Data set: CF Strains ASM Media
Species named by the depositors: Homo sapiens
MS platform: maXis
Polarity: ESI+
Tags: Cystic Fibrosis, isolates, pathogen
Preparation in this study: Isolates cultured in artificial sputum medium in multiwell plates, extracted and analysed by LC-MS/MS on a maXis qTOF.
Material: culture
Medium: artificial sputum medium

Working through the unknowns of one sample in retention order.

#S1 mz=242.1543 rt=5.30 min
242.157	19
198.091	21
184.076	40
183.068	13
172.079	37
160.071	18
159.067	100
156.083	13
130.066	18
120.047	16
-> By mass alone: 130.066 C9H8N+. Commonly read as 130.066 (indole methylene), though other structures fit.

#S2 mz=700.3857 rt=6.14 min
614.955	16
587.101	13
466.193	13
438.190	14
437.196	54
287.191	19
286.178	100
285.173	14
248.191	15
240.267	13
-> Unassigned.

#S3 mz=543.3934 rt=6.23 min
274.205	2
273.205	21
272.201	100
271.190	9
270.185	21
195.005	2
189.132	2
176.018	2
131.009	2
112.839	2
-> Tentative composition C36H51N2O2+. This scan alone may not settle the call.
Peak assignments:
- 272.201 C18H26NO+
- 270.185 C18H24NO+
